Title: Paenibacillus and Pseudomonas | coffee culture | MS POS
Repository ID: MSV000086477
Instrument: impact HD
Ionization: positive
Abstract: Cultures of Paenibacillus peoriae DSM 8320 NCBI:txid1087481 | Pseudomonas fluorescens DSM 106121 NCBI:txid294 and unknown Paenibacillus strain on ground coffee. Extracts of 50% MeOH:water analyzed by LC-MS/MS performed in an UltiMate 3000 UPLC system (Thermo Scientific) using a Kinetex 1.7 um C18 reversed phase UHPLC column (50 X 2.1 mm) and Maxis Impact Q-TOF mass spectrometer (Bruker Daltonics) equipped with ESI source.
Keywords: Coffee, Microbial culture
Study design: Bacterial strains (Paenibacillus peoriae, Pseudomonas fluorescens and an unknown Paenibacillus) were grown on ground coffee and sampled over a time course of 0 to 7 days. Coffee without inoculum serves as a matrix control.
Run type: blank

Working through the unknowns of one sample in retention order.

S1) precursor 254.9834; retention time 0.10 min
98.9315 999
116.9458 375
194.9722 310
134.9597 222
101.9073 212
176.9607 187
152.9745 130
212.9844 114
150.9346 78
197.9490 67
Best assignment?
Likely inorganic or metal-containing ion.

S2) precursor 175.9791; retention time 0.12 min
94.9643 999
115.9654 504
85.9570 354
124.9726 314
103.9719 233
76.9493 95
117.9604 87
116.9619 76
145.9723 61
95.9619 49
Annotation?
Likely inorganic or metal-containing ion.

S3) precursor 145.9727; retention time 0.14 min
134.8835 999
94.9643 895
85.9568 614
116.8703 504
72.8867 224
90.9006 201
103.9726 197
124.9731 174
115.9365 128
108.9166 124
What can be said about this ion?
Likely inorganic or metal-containing ion.

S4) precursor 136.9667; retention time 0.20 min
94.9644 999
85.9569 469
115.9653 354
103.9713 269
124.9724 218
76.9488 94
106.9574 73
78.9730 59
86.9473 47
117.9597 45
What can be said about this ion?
Likely inorganic or metal-containing ion.

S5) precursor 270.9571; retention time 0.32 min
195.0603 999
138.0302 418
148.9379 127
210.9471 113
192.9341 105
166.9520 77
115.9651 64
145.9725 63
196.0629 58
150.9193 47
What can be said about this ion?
Likely inorganic or metal-containing ion.

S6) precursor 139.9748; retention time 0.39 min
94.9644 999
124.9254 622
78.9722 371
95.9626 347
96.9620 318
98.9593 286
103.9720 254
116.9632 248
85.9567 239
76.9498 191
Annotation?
Likely inorganic or metal-containing ion. This scan alone may not settle the call.

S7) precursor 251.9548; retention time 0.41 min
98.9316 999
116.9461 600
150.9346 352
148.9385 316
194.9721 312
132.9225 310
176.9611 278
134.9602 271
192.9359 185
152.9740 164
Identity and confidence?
Likely inorganic or metal-containing ion.

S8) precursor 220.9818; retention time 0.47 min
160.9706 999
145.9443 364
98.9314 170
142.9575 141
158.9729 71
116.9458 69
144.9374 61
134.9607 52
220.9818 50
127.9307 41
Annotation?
Likely inorganic or metal-containing ion.
